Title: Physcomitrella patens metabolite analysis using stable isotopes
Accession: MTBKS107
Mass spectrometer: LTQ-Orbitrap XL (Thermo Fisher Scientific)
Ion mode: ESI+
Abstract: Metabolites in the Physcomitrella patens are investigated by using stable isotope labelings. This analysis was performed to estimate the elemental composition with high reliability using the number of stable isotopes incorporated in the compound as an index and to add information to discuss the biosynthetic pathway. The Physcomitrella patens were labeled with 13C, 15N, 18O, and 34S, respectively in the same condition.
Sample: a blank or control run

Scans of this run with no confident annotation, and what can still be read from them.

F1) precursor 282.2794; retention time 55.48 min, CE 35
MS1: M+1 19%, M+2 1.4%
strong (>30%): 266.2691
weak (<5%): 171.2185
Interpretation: Ion formula probably C18H36NO+. This scan alone may not settle the call. Some main peaks are unassigned, so the spectrum may be mixed.

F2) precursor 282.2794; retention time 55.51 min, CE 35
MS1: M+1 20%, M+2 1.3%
strong (>30%): 247.2628 265.2534 [C18H33O+ loss of NH3]
medium (5-30%): 109.1419 163.1962 266.2814
weak (<5%): 95.0252 184.0797
Interpretation: Ion formula probably C18H36NO+. Confidence 0.59.

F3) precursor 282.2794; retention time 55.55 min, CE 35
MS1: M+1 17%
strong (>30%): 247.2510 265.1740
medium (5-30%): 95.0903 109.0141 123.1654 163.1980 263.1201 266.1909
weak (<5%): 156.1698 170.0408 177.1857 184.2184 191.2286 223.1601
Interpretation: Ion formula probably C18H36NO+. This scan alone may not settle the call. Some main peaks are unassigned, so the spectrum may be mixed.

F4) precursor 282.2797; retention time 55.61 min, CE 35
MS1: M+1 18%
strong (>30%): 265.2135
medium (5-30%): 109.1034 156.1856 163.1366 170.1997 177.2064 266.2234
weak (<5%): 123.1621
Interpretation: Ion formula probably C18H36NO+. This scan alone may not settle the call. Some main peaks are unassigned, so the spectrum may be mixed.

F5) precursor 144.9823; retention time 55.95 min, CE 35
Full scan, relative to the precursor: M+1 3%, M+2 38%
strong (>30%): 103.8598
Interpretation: Reads as inorganic or metal-containing ion. This scan alone may not settle the call. Confidence 0.78.

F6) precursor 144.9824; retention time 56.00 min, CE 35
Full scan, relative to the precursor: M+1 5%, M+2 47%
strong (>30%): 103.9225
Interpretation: Reads as inorganic or metal-containing ion. This scan alone may not settle the call. Confidence 0.78.

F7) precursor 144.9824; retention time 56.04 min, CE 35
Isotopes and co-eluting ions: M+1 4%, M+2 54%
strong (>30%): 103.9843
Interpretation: Reads as inorganic or metal-containing ion. Confidence 0.65.

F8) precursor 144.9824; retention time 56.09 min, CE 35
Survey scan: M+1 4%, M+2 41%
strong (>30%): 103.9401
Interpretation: Reads as inorganic or metal-containing ion. This scan alone may not settle the call. Confidence 0.78.

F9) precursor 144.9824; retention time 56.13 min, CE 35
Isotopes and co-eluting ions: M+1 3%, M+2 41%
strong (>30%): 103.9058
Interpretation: Reads as inorganic or metal-containing ion. Confidence 0.80.

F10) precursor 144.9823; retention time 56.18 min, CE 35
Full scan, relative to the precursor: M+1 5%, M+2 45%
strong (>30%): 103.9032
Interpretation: Reads as inorganic or metal-containing ion. This scan alone may not settle the call. Confidence 0.78.

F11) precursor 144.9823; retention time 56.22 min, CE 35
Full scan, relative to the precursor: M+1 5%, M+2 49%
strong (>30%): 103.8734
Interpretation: Reads as inorganic or metal-containing ion. This scan alone may not settle the call. Confidence 0.78.

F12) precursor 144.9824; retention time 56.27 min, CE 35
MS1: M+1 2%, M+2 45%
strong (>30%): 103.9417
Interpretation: Reads as inorganic or metal-containing ion. This scan alone may not settle the call. Confidence 0.78.

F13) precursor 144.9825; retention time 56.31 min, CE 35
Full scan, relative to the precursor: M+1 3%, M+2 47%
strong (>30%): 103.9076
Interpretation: Reads as inorganic or metal-containing ion. This scan alone may not settle the call. Confidence 0.78.

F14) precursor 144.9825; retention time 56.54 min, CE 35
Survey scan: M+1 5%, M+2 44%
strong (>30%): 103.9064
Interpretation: Reads as inorganic or metal-containing ion. Confidence 0.65.

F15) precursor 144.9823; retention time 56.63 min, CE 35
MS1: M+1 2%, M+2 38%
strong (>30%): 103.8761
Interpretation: Reads as inorganic or metal-containing ion. Confidence 0.65.

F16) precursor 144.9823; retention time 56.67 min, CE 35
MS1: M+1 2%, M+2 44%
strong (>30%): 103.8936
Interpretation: Reads as inorganic or metal-containing ion. Confidence 0.65.

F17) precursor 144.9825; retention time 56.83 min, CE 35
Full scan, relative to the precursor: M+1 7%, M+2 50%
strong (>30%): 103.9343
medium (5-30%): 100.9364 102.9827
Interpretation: Reads as inorganic or metal-containing ion. Confidence 0.65.

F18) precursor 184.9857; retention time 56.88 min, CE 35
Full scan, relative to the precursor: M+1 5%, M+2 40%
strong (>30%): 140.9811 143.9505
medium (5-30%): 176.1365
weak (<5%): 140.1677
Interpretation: Reads as inorganic or metal-containing ion. Confidence 0.65.

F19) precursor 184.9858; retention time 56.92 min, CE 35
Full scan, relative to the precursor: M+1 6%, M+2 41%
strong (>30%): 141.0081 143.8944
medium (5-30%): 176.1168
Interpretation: Reads as inorganic or metal-containing ion. This scan alone may not settle the call. Confidence 0.78.

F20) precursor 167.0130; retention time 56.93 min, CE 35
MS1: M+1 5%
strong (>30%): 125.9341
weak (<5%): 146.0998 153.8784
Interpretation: Reads as inorganic or metal-containing ion. Confidence 0.65.

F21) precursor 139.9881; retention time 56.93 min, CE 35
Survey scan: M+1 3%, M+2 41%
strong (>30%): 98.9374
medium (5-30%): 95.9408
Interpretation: Reads as inorganic or metal-containing ion. Confidence 0.65.

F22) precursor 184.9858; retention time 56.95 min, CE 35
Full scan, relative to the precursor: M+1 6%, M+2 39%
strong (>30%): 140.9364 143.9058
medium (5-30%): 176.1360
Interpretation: Reads as inorganic or metal-containing ion. Confidence 0.65.

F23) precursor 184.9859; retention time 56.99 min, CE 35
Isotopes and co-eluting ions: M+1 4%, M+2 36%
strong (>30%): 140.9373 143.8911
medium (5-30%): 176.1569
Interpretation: Reads as inorganic or metal-containing ion. Confidence 0.65.
